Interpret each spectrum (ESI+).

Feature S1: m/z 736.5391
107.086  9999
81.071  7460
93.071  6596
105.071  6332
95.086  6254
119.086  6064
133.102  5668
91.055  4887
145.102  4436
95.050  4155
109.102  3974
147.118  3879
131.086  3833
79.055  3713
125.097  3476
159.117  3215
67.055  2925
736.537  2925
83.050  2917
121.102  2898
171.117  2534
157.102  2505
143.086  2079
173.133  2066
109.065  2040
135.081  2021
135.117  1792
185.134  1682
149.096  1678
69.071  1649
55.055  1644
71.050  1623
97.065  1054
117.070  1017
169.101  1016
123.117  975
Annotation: Small ions: 173.133 C13H17+, 171.117 C13H15+, 169.101 C13H13+, 159.117 C12H15+, 157.102 C12H13+, 147.118 C11H15+, 145.102 C11H13+, 143.086 C11H11+, 135.117 C10H15+, 133.102 C10H13+, 131.086 C10H11+, 125.097 C8H13O+, 123.117 C9H15+, 121.102 C9H13+, 119.086 C9H11+, 117.070 C9H9+, 109.102 C8H13+, 109.065 C7H9O+, 107.086 C8H11+, 105.071 C8H9+, 97.065 C6H9O+, 95.086 C7H11+, 95.050 C6H7O+, 93.071 C7H9+, 91.055 C7H7+, 83.050 C5H7O+, 81.071 C6H9+, 79.055 C6H7+, 71.050 C4H7O+, 69.071 C5H9+, 67.055 C5H7+, 55.055 C4H7+. Candidate ion formulas, none certain: C42H74NO9+ (score 0.30, explains 100%). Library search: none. Retention 4.5 min.

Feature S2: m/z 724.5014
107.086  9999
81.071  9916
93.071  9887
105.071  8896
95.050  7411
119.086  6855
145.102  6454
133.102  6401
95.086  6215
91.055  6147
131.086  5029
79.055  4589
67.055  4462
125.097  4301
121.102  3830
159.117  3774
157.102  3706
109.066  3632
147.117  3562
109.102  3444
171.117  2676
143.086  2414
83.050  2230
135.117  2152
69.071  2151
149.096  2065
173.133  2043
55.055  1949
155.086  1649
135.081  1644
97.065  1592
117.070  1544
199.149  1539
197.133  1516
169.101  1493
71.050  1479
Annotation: C40H70NO10+; most likely C40H66O10 as [M+NH4]+. No structure assigned. Retention 4.5 min.
Annotated peaks: 55.055: C4H7+; 67.055: C5H7+; 69.071: C5H9+; 71.050: C4H7O+; 79.055: C6H7+; 81.071: C6H9+; 83.050: C5H7O+; 91.055: C7H7+; 93.071: C7H9+; 95.050: C6H7O+; 95.086: C7H11+; 97.065: C6H9O+; 105.071: C8H9+; 107.086: C8H11+; 109.066: C7H9O+; 109.102: C8H13+; 117.070: C9H9+; 119.086: C9H11+; 121.102: C9H13+; 125.097: C8H13O+; 131.086: C10H11+; 133.102: C10H13+; 135.081: C9H11O+; 135.117: C10H15+; 143.086: C11H11+; 145.102: C11H13+; 147.117: C11H15+; 149.096: C10H13O+; 155.086: C12H11+; 157.102: C12H13+; 159.117: C12H15+; 169.101: C13H13+; 171.117: C13H15+; 173.133: C13H17+; 197.133: C15H17+; 199.149: C15H19+

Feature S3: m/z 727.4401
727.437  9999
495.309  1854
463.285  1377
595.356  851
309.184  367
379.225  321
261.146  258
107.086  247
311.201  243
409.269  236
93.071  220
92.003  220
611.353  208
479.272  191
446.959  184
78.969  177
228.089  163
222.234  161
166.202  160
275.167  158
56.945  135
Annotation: C40H64NaO10+; most likely C40H64O10 as [M+Na]+. No structure assigned. Another ion of the same compound would help confirm this. Retention 4.5 min.
Annotated peaks: 93.071: C7H9+; 107.086: C8H11+; 261.146: C14H22NaO3+; 309.184: C19H26NaO2+; 311.201: C21H27O2+; 379.225: C23H32NaO3+; 463.285: C28H40NaO4+; 727.437: C40H64NaO10+ precursor

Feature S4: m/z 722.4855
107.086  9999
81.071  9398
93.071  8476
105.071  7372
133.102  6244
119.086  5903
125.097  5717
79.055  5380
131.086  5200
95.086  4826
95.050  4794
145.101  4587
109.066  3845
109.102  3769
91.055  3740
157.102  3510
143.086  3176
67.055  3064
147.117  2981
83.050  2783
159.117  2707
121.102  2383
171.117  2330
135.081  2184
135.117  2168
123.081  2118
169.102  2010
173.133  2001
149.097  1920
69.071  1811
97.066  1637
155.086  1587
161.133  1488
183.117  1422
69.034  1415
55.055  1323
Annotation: C40H68NO10+; most likely C40H64O10 as [M+NH4]+. No structure assigned. Retention 4.5 min.
Annotated peaks: 55.055: C4H7+; 67.055: C5H7+; 69.034: C4H5O+; 69.071: C5H9+; 79.055: C6H7+; 81.071: C6H9+; 83.050: C5H7O+; 91.055: C7H7+; 93.071: C7H9+; 95.050: C6H7O+; 95.086: C7H11+; 97.066: C6H9O+; 105.071: C8H9+; 107.086: C8H11+; 109.066: C7H9O+; 109.102: C8H13+; 119.086: C9H11+; 121.102: C9H13+; 123.081: C8H11O+; 125.097: C8H13O+; 131.086: C10H11+; 133.102: C10H13+; 135.081: C9H11O+; 135.117: C10H15+; 143.086: C11H11+; 145.101: C11H13+; 147.117: C11H15+; 149.097: C10H13O+; 155.086: C12H11+; 157.102: C12H13+; 159.117: C12H15+; 161.133: C12H17+; 169.102: C13H13+; 171.117: C13H15+; 173.133: C13H17+; 183.117: C14H15+

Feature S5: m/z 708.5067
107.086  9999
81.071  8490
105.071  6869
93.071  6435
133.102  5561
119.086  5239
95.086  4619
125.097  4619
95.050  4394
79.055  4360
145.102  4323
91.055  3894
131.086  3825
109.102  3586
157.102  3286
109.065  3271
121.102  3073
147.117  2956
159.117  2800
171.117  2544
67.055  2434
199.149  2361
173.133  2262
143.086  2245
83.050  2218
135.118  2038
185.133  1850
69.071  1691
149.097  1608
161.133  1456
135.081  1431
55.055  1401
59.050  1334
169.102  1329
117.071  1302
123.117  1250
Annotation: C40H70NO9+; most likely C40H66O9 as [M+NH4]+. No structure assigned. Retention 4.5 min.
Annotated peaks: 55.055: C4H7+; 59.050: C3H7O+; 67.055: C5H7+; 69.071: C5H9+; 79.055: C6H7+; 81.071: C6H9+; 83.050: C5H7O+; 91.055: C7H7+; 93.071: C7H9+; 95.050: C6H7O+; 95.086: C7H11+; 105.071: C8H9+; 107.086: C8H11+; 109.065: C7H9O+; 109.102: C8H13+; 117.071: C9H9+; 119.086: C9H11+; 121.102: C9H13+; 123.117: C9H15+; 125.097: C8H13O+; 131.086: C10H11+; 133.102: C10H13+; 135.081: C9H11O+; 135.118: C10H15+; 143.086: C11H11+; 145.102: C11H13+; 147.117: C11H15+; 149.097: C10H13O+; 157.102: C12H13+; 159.117: C12H15+; 161.133: C12H17+; 169.102: C13H13+; 171.117: C13H15+; 173.133: C13H17+; 185.133: C14H17+; 199.149: C15H19+

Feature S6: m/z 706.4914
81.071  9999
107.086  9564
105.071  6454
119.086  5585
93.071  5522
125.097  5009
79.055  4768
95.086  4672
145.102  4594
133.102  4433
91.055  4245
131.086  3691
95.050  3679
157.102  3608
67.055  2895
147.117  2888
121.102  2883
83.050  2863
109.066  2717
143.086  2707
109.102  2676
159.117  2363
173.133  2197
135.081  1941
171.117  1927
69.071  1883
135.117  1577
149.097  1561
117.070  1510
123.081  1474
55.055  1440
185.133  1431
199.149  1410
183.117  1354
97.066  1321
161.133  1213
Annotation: C40H68NO9+; most likely C40H64O9 as [M+NH4]+. No structure assigned. Retention 4.5 min.
Annotated peaks: 55.055: C4H7+; 67.055: C5H7+; 69.071: C5H9+; 79.055: C6H7+; 81.071: C6H9+; 83.050: C5H7O+; 91.055: C7H7+; 93.071: C7H9+; 95.050: C6H7O+; 95.086: C7H11+; 97.066: C6H9O+; 105.071: C8H9+; 107.086: C8H11+; 109.066: C7H9O+; 109.102: C8H13+; 117.070: C9H9+; 119.086: C9H11+; 121.102: C9H13+; 123.081: C8H11O+; 125.097: C8H13O+; 131.086: C10H11+; 133.102: C10H13+; 135.081: C9H11O+; 135.117: C10H15+; 143.086: C11H11+; 145.102: C11H13+; 147.117: C11H15+; 149.097: C10H13O+; 157.102: C12H13+; 159.117: C12H15+; 161.133: C12H17+; 171.117: C13H15+; 173.133: C13H17+; 183.117: C14H15+; 185.133: C14H17+; 199.149: C15H19+

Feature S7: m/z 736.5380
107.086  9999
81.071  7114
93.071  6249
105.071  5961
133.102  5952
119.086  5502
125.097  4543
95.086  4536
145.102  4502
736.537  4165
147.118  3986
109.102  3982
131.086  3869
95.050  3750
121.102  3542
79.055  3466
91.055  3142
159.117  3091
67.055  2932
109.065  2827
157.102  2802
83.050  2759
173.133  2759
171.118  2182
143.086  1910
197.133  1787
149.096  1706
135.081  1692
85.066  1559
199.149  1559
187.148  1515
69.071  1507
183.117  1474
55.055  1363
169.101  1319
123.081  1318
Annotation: Candidate ion formulas, none certain: C42H74NO9+ (score 0.65, explains 100%). If right, neutral C42H73NO9, [M+H]+. If C42H74NO9+: main product ions: 199.149 C15H19+, 197.133 C15H17+, 187.148 C14H19+, 183.117 C14H15+, 173.133 C13H17+, 171.118 C13H15+, 169.101 C13H13+, 159.117 C12H15+, 157.102 C12H13+, 149.096 C10H13O+, 147.118 C11H15+, 145.102 C11H13+, 143.086 C11H11+, 135.081 C9H11O+, 133.102 C10H13+, 131.086 C10H11+, 125.097 C8H13O+, 123.081 C8H11O+, 121.102 C9H13+, 119.086 C9H11+, 109.102 C8H13+, 109.065 C7H9O+, 107.086 C8H11+, 105.071 C8H9+, 95.086 C7H11+, 95.050 C6H7O+, 93.071 C7H9+, 91.055 C7H7+, 85.066 C5H9O+, 83.050 C5H7O+, 81.071 C6H9+, 79.055 C6H7+, 69.071 C5H9+, 67.055 C5H7+, 55.055 C4H7+. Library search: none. Retention 4.5 min.

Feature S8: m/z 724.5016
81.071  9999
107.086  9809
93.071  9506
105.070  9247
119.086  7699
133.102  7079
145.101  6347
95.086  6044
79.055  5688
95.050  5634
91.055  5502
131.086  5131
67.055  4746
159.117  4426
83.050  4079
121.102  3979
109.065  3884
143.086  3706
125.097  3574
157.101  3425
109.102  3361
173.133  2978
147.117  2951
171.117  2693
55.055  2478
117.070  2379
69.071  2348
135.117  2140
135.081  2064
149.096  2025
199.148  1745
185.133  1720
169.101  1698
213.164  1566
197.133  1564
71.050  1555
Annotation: C40H70NO10+; most likely C40H66O10 as [M+NH4]+. No structure assigned. Retention 4.5 min.
Annotated peaks: 55.055: C4H7+; 67.055: C5H7+; 69.071: C5H9+; 71.050: C4H7O+; 79.055: C6H7+; 81.071: C6H9+; 83.050: C5H7O+; 91.055: C7H7+; 93.071: C7H9+; 95.050: C6H7O+; 95.086: C7H11+; 105.070: C8H9+; 107.086: C8H11+; 109.065: C7H9O+; 109.102: C8H13+; 117.070: C9H9+; 119.086: C9H11+; 121.102: C9H13+; 125.097: C8H13O+; 131.086: C10H11+; 133.102: C10H13+; 135.081: C9H11O+; 135.117: C10H15+; 143.086: C11H11+; 145.101: C11H13+; 147.117: C11H15+; 149.096: C10H13O+; 157.101: C12H13+; 159.117: C12H15+; 169.101: C13H13+; 171.117: C13H15+; 173.133: C13H17+; 185.133: C14H17+; 197.133: C15H17+; 199.148: C15H19+; 213.164: C16H21+

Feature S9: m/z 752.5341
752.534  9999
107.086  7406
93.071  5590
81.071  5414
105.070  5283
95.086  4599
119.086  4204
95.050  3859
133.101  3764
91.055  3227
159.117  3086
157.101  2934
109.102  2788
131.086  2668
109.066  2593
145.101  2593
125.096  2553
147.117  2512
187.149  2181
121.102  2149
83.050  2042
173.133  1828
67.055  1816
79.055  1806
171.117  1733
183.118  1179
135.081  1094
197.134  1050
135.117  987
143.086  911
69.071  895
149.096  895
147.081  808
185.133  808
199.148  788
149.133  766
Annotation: Small ions: 173.133 C13H17+, 171.117 C13H15+, 159.117 C12H15+, 157.101 C12H13+, 149.133 C11H17+, 147.117 C11H15+, 145.101 C11H13+, 143.086 C11H11+, 135.117 C10H15+, 133.101 C10H13+, 131.086 C10H11+, 121.102 C9H13+, 119.086 C9H11+, 109.102 C8H13+, 109.066 C7H9O+, 107.086 C8H11+, 105.070 C8H9+, 95.086 C7H11+, 95.050 C6H7O+, 93.071 C7H9+, 91.055 C7H7+, 83.050 C5H7O+, 81.071 C6H9+, 79.055 C6H7+, 69.071 C5H9+, 67.055 C5H7+. Candidate ion formulas, none certain: C42H74NO10+ (score 0.27, explains 100%). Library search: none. Retention 4.6 min.

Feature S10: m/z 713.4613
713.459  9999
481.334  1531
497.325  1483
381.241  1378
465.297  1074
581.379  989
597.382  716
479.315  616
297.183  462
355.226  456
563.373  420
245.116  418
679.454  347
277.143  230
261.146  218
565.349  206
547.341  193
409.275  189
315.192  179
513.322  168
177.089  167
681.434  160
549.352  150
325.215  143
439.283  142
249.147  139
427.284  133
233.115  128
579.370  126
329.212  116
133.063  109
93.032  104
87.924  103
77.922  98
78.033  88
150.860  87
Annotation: Tentative composition C40H66NaO9+. Retention 4.6 min.
Annotated peaks: 93.032: C4H6NaO+; 133.063: C7H10NaO+; 177.089: C9H14NaO2+; 233.115: C12H18NaO3+; 245.116: C13H18NaO3+; 249.147: C13H22NaO3+; 261.146: C14H22NaO3+; 277.143: C14H22NaO4+; 297.183: C18H26NaO2+; 325.215: C20H30NaO2+; 355.226: C21H32NaO3+; 381.241: C23H34NaO3+; 465.297: C28H42NaO4+; 479.315: C29H44NaO4+; 481.334: C31H45O4+; 497.325: C29H46NaO5+; 563.373: C34H52NaO5+; 565.349: C33H50NaO6+; 579.370: C34H52NaO6+; 681.434: C39H62NaO8+ (CH4O lost); 713.459: C40H66NaO9+ precursor

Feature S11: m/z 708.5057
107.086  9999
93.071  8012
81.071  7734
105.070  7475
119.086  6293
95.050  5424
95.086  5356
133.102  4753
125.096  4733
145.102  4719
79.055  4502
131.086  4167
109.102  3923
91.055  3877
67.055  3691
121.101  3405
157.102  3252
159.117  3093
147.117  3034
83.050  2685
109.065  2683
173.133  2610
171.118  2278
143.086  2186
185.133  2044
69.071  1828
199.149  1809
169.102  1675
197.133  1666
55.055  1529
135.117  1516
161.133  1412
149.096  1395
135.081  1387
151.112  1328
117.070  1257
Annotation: C40H70NO9+; most likely C40H66O9 as [M+NH4]+. No structure assigned. Retention 4.6 min.
Annotated peaks: 55.055: C4H7+; 67.055: C5H7+; 69.071: C5H9+; 79.055: C6H7+; 81.071: C6H9+; 83.050: C5H7O+; 91.055: C7H7+; 93.071: C7H9+; 95.050: C6H7O+; 95.086: C7H11+; 105.070: C8H9+; 107.086: C8H11+; 109.065: C7H9O+; 109.102: C8H13+; 117.070: C9H9+; 119.086: C9H11+; 121.101: C9H13+; 125.096: C8H13O+; 131.086: C10H11+; 133.102: C10H13+; 135.081: C9H11O+; 135.117: C10H15+; 143.086: C11H11+; 145.102: C11H13+; 147.117: C11H15+; 149.096: C10H13O+; 151.112: C10H15O+; 157.102: C12H13+; 159.117: C12H15+; 161.133: C12H17+; 169.102: C13H13+; 171.118: C13H15+; 173.133: C13H17+; 185.133: C14H17+; 197.133: C15H17+; 199.149: C15H19+

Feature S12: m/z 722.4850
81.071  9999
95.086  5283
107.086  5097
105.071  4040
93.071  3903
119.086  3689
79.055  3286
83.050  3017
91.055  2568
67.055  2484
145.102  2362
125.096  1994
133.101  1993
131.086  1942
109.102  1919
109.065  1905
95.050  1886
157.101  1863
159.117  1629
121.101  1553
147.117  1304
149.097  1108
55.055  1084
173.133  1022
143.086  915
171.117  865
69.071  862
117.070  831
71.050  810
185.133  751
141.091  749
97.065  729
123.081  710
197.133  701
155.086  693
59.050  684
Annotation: C40H68NO10+; most likely C40H64O10 as [M+NH4]+. No structure assigned. Retention 4.6 min.
Annotated peaks: 55.055: C4H7+; 59.050: C3H7O+; 67.055: C5H7+; 69.071: C5H9+; 71.050: C4H7O+; 79.055: C6H7+; 81.071: C6H9+; 83.050: C5H7O+; 91.055: C7H7+; 93.071: C7H9+; 95.050: C6H7O+; 95.086: C7H11+; 97.065: C6H9O+; 105.071: C8H9+; 107.086: C8H11+; 109.065: C7H9O+; 109.102: C8H13+; 117.070: C9H9+; 119.086: C9H11+; 121.101: C9H13+; 123.081: C8H11O+; 125.096: C8H13O+; 131.086: C10H11+; 133.101: C10H13+; 141.091: C8H13O2+; 143.086: C11H11+; 145.102: C11H13+; 147.117: C11H15+; 149.097: C10H13O+; 155.086: C12H11+; 157.101: C12H13+; 159.117: C12H15+; 171.117: C13H15+; 173.133: C13H17+; 185.133: C14H17+; 197.133: C15H17+

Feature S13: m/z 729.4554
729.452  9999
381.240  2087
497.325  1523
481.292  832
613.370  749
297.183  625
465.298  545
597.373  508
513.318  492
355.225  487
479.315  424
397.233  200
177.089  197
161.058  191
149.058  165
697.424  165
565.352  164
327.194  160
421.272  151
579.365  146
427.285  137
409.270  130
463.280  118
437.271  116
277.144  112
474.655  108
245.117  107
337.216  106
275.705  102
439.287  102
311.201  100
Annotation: C40H66NaO10+; most likely C40H66O10 as [M+Na]+. No structure assigned. Another ion of the same compound would help confirm this. Retention 4.6 min.
Annotated peaks: 149.058: C7H10NaO2+; 161.058: C8H10NaO2+; 177.089: C9H14NaO2+; 245.117: C15H17O3+; 277.144: C16H21O4+; 297.183: C18H26NaO2+; 327.194: C19H28NaO3+; 355.225: C21H32NaO3+; 381.240: C23H34NaO3+; 421.272: C26H38NaO3+; 439.287: C28H39O4+; 465.298: C28H42NaO4+; 479.315: C29H44NaO4+; 481.292: C28H42NaO5+; 513.318: C29H46NaO6+; 565.352: C33H50NaO6+; 579.365: C34H52NaO6+; 613.370: C34H54NaO8+; 729.452: C40H66NaO10+ precursor

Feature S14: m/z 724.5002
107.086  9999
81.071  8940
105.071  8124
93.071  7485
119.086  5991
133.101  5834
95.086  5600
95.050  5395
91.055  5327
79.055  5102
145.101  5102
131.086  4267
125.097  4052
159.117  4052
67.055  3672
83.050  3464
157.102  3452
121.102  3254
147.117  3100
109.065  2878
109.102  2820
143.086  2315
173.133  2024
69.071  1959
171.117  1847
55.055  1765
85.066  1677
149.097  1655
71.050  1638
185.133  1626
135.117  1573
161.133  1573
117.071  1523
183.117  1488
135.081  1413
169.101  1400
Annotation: C40H70NO10+; most likely C40H66O10 as [M+NH4]+. No structure assigned. Retention 4.6 min.
Annotated peaks: 55.055: C4H7+; 67.055: C5H7+; 69.071: C5H9+; 71.050: C4H7O+; 79.055: C6H7+; 81.071: C6H9+; 83.050: C5H7O+; 85.066: C5H9O+; 91.055: C7H7+; 93.071: C7H9+; 95.050: C6H7O+; 95.086: C7H11+; 105.071: C8H9+; 107.086: C8H11+; 109.065: C7H9O+; 109.102: C8H13+; 117.071: C9H9+; 119.086: C9H11+; 121.102: C9H13+; 125.097: C8H13O+; 131.086: C10H11+; 133.101: C10H13+; 135.081: C9H11O+; 135.117: C10H15+; 143.086: C11H11+; 145.101: C11H13+; 147.117: C11H15+; 149.097: C10H13O+; 157.102: C12H13+; 159.117: C12H15+; 161.133: C12H17+; 169.101: C13H13+; 171.117: C13H15+; 173.133: C13H17+; 183.117: C14H15+; 185.133: C14H17+

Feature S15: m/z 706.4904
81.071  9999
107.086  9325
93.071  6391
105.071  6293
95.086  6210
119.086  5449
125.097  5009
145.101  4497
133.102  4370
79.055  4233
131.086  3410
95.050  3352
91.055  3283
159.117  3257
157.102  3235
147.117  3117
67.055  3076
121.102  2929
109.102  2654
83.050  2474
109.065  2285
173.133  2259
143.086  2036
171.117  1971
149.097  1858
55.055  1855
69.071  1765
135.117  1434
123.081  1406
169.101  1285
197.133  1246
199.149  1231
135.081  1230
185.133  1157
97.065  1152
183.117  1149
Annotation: C40H68NO9+; most likely C40H64O9 as [M+NH4]+. No structure assigned. Retention 4.6 min.
Annotated peaks: 55.055: C4H7+; 67.055: C5H7+; 69.071: C5H9+; 79.055: C6H7+; 81.071: C6H9+; 83.050: C5H7O+; 91.055: C7H7+; 93.071: C7H9+; 95.050: C6H7O+; 95.086: C7H11+; 97.065: C6H9O+; 105.071: C8H9+; 107.086: C8H11+; 109.065: C7H9O+; 109.102: C8H13+; 119.086: C9H11+; 121.102: C9H13+; 123.081: C8H11O+; 125.097: C8H13O+; 131.086: C10H11+; 133.102: C10H13+; 135.081: C9H11O+; 135.117: C10H15+; 143.086: C11H11+; 145.101: C11H13+; 147.117: C11H15+; 149.097: C10H13O+; 157.102: C12H13+; 159.117: C12H15+; 169.101: C13H13+; 171.117: C13H15+; 173.133: C13H17+; 183.117: C14H15+; 185.133: C14H17+; 197.133: C15H17+; 199.149: C15H19+

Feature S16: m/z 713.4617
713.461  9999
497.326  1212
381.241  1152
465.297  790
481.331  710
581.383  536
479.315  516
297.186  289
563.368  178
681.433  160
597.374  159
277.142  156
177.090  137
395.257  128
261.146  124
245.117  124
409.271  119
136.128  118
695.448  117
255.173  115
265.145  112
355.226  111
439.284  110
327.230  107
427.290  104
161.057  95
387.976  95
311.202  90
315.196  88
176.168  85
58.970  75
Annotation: Tentative composition C40H66NaO9+. Retention 4.6 min.
Annotated peaks: 161.057: C8H10NaO2+; 177.090: C9H14NaO2+; 255.173: C16H24NaO+; 261.146: C14H22NaO3+; 265.145: C15H21O4+; 277.142: C14H22NaO4+; 297.186: C20H25O2+; 311.202: C21H27O2+; 327.230: C20H32NaO2+; 381.241: C23H34NaO3+; 409.271: C25H38NaO3+; 427.290: C20H43O9+; 465.297: C28H42NaO4+; 479.315: C29H44NaO4+; 581.383: C34H54NaO6+; 681.433: C39H62NaO8+ (CH4O lost); 695.448: C40H64NaO8+ (H2O lost); 713.461: C40H66NaO9+ precursor

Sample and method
Sample origin: Acalypha siamensis
Instrument: Q Exactive
Method: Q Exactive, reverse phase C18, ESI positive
Extract: ethyl acetate (100%)
Material: leaves
Dataset: sdiv ecometabolomics toydataset
